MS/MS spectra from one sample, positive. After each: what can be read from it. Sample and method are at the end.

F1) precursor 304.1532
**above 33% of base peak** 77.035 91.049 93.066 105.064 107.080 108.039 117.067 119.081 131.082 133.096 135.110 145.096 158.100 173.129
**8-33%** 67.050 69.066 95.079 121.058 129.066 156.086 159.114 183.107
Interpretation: Low-mass fragments fit 145.096 C6H13N2O2+, 133.096 C5H13N2O2+, 107.080 C3H11N2O2+. No formula scored well. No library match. RT = 2.0 min

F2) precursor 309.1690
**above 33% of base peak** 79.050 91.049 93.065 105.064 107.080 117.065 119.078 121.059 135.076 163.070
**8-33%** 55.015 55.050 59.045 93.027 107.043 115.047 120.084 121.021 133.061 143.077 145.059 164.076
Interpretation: Tentative composition C17H25O5+. Much of the strong signal is not assigned to this ion. RT = 2.0 min

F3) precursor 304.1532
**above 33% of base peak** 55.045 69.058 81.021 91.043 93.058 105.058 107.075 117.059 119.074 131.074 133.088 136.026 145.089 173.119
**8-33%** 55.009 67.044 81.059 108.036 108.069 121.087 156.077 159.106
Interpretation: Tentative composition C17H22NO4+. RT = 2.0 min

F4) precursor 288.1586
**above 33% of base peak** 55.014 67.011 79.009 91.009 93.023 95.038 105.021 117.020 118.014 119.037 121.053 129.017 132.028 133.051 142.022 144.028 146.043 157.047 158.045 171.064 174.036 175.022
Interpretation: Tentative composition C17H22NO3+. This scan alone may not settle the call. Much of the strong signal is not assigned to this ion. RT = 2.0 min

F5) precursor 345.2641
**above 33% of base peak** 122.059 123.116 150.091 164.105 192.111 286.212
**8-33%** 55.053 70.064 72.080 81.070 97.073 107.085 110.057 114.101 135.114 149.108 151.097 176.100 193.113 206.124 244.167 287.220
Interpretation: Low-mass fragments fit 114.101 C5H12N3+, 81.070 C6H9+, 72.080 C4H10N+, 70.064 C4H8N+, 55.053 C4H7+. Tentative formulas, best first: C20H33N4O+, score 0.11. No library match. RT = 2.1 min

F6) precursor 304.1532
**above 33% of base peak** 54.979 55.013 79.009 91.007 93.022 95.037 105.021 107.037 119.035 [C4H7O4+] 131.034 [C5H7O4+] 133.048 [C5H9O4+] 142.025 143.034 [C6H7O4+] 144.040 145.049 [C6H9O4+] 153.016 157.049 [C7H9O4+] 159.064 [C7H11O4+] 169.046 173.081 [C8H13O4+]
**8-33%** 121.051 [C4H9O4+] 149.006
Interpretation: Tentative composition C17H22NO4+. RT = 2.1 min

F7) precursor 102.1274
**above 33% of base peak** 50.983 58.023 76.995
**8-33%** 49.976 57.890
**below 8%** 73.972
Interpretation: Tentative composition C6H16N+. Much of the strong signal is not assigned to this ion. RT = 2.1 min

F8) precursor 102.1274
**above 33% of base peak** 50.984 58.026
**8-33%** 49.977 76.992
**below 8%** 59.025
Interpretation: Tentative composition C6H16N+. Much of the strong signal is not assigned to this ion. RT = 2.1 min

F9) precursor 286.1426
**above 33% of base peak** 55.056 77.040 [C6H5+] 91.055 [C7H7+] 94.068 105.071 [C8H9+] 117.070 [C9H9+] 119.085 [C9H11+] 128.064 129.070 [C10H9+] 133.102 [C10H13+] 141.068 [C11H9+] 142.080 143.086 [C11H11+] 144.084 146.095 [C10H12N+] 155.085 [C12H11+] 156.095 157.101 [C12H13+] 168.083 170.109 182.096 [C13H12N+] 184.114 [C13H14N+]
Interpretation: Ion C17H20NO3+, likely [M+H]+ of C17H19NO3; structure open. RT = 2.1 min

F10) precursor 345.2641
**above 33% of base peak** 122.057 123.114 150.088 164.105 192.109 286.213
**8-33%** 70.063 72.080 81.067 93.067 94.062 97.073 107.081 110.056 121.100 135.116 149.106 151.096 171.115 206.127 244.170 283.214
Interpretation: Low-mass fragments fit 72.080 C4H10N+. No formula scored well. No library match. RT = 2.1 min

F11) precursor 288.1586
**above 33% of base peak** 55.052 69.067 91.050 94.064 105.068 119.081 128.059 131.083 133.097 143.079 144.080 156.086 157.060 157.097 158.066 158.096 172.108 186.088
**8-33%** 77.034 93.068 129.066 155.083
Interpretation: Tentative composition C17H22NO3+. Much of the strong signal is not assigned to this ion. RT = 2.1 min

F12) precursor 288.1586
**above 33% of base peak** 55.055 [C4H7+] 67.056 [C5H7+] 91.055 [C7H7+] 93.071 [C7H9+] 105.071 [C8H9+] 117.058 117.069 [C9H9+] 119.085 [C9H11+] 129.070 [C10H9+] 130.073 131.081 133.104 142.078 143.084 [C11H11+] 144.080 [C10H10N+] 155.086 [C12H11+] 156.088 158.069 158.096 [C11H12N+] 170.111 174.093 [C11H12NO+] 186.092 [C12H12NO+]
Interpretation: Ion C17H22NO3+, likely [M+H]+ of C17H21NO3; structure open. RT = 2.1 min

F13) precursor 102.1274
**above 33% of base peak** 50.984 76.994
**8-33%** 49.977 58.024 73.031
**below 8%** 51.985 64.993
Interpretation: Tentative composition C6H16N+. Much of the strong signal is not assigned to this ion. RT = 2.1 min

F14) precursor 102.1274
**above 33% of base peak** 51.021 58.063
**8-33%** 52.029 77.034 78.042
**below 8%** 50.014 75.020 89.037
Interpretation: Ion formula C6H16N+; adduct and structure open. This scan alone may not settle the call. RT = 2.2 min

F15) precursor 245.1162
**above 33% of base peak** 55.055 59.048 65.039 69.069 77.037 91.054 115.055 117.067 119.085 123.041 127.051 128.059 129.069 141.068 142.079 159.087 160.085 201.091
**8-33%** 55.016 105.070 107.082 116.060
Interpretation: Ion formula C15H17O3+; adduct and structure open. Much of the strong signal is not assigned to this ion. RT = 2.2 min

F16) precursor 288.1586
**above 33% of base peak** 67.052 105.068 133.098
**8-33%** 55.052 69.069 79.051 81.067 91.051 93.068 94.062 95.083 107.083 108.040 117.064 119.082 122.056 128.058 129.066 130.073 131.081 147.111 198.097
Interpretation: Tentative composition C17H22NO3+. This scan alone may not settle the call. Much of the strong signal is not assigned to this ion. RT = 2.2 min

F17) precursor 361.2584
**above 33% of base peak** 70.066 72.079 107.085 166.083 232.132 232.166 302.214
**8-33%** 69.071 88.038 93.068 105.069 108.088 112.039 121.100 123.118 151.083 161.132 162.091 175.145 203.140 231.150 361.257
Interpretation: Low-mass fragments fit 123.118 C9H15+, 112.039 C5H6NO2+, 107.085 C8H11+, 88.038 C3H6NO2+, 72.079 C4H10N+, 70.066 C4H8N+, 69.071 C5H9+. Possible markers: 70.066 (proline immonium). Tentative formulas, best first: C20H33N4O2+, score 0.10. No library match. RT = 2.2 min

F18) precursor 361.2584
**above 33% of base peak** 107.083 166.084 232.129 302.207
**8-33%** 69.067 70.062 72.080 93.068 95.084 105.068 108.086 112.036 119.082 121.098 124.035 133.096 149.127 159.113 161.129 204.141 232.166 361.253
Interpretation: Low-mass fragments fit 149.127 C6H17N2O2+, 72.080 C4H10N+. No formula scored well. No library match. RT = 2.2 min

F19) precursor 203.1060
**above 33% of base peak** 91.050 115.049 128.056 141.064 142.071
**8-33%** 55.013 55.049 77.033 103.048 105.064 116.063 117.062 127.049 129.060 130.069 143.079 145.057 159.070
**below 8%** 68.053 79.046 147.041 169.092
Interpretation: No formula scored well. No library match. RT = 2.2 min

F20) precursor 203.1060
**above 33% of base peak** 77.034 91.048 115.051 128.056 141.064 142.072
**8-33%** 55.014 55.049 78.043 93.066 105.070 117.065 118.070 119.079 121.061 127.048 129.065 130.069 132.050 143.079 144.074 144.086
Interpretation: Low-mass fragments fit 105.070 C8H9+. No formula scored well. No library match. RT = 2.2 min

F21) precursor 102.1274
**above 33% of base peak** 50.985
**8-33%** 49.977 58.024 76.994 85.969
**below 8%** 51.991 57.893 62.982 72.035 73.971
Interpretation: Tentative composition C6H16N+. Much of the strong signal is not assigned to this ion. RT = 2.3 min

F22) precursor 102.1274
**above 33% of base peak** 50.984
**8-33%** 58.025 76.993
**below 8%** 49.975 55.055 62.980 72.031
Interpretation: Tentative composition C6H16N+. Much of the strong signal is not assigned to this ion. RT = 2.3 min

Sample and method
Source given for the study: Marine sponges, algae and tunicates
Study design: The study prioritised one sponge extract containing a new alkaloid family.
Material: marine sponge n-BuOH extract
Extract: n-BuOH partition of EtOH extract
Method: UPLC-QTOF MS/MS, Agilent 6545
Title: Marine Specimens Lab
